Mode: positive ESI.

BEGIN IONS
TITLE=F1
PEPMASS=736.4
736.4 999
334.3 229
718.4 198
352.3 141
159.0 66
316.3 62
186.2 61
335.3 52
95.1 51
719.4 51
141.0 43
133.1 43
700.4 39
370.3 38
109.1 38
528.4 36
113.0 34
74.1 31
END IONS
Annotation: C35H62NO15+; most likely C35H61NO15 as [M+H]+. No structure assigned. Retention 2.8 min.

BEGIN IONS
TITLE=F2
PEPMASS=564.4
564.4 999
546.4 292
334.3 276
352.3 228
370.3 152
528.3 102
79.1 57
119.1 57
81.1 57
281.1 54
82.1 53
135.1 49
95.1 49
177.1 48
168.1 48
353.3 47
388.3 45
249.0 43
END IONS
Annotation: Tentative composition C28H54NO10+. Retention 2.7 min.
Possible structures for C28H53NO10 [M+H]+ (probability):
- CCCCC(C)C(O)C(CC(C)CC(O)CCCCC(O)CC(O)C(C)N)OC(=O)CC(CC(=O)O)C(=O)O, p=19%
- CCCCC(C)C(OC(=O)CC(CC(=O)O)C(=O)O)C(O)CC(C)CC(O)CCCCC(O)CC(O)C(C)N, p=13%
- CCCCC(C)C(O)C(CC(C)CC(O)CCCCCC(O)C(O)C(C)N)OC(=O)CC(CC(=O)O)C(=O)O, p=13%
- other, p=55%

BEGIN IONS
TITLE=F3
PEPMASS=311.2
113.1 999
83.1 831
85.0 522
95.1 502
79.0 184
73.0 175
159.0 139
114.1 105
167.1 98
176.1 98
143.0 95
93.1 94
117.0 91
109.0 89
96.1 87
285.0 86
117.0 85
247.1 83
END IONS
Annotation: Tentative composition C13H27O8+. Retention 1.8 min.
Possible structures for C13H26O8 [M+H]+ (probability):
- CCC(O)C(O)C(C)COC1OC(CO)C(O)C(O)C1O, p=29%
- other, p=71%

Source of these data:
Acquired on: Maxis II HD Bruker q-TOF
Run details: run type: standard
Dataset: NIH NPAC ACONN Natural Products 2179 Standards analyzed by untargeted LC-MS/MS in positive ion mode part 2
